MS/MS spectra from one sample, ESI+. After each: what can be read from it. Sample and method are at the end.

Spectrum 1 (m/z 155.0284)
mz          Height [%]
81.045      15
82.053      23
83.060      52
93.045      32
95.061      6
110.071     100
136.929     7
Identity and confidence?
By mass alone: 95.061 C5H7N2+, 93.045 C5H5N2+, 83.060 C4H7N2+, 81.045 C4H5N2+. No formula scored well. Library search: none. Retention time: 13 s.

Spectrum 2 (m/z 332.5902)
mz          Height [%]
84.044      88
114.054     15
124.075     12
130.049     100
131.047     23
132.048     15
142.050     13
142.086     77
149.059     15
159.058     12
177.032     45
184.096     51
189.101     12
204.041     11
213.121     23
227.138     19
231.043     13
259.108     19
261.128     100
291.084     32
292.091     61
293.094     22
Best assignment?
By mass alone: 130.049 C5H8NO3+, 114.054 C5H8NO2+, 84.044 C4H6NO+. Possible markers: 84.044 (glutamate or glutamine fragment). No formula scored well. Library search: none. Retention time: 44 s.

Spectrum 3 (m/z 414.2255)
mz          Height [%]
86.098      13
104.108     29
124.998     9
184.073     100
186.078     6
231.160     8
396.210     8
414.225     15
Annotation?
Tentatively the lipid LPC 9:0;O (C17H36NO8P, [M+H]+). A better scan would help confirm this. Estimated probability 0.63. Retention time: 183 s.
Assigned peaks: 184.073 C5H15NO4P+ | 414.225 C17H37NO8P+ (precursor)

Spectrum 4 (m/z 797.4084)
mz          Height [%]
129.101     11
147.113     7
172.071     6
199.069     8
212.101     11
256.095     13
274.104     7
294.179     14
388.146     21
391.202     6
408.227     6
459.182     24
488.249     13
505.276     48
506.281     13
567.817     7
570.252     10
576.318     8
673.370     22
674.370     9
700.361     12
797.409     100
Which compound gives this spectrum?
By mass alone: 172.071 C6H10N3O3+, 147.113 C6H15N2O2+. No formula scored well. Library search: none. Retention time: 191 s.

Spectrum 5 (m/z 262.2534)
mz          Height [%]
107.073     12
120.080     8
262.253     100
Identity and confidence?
Best ion formula, uncertain: C18H32N+. Estimated probability 0.58. Retention time: 375 s.
Assigned peaks: 107.073 C7H9N+• | 120.080 C8H10N+ | 262.253 C18H32N+ (precursor)

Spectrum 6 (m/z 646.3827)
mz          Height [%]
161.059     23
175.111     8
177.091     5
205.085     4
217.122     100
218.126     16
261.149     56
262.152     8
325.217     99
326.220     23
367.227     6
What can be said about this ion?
Candidate ion formulas, none certain: C36H53N3NaO6+ (95% of fragment height). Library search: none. Retention time: 494 s.

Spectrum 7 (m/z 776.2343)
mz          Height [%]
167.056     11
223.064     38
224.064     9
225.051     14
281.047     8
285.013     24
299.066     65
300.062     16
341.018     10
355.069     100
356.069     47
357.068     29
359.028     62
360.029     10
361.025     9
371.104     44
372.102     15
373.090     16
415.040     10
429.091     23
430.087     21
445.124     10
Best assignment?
Reads as siloxane background ion. Estimated probability 0.95. Retention time: 605 s.

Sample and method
Species: Mus musculus
Acquired on: impact
Preparation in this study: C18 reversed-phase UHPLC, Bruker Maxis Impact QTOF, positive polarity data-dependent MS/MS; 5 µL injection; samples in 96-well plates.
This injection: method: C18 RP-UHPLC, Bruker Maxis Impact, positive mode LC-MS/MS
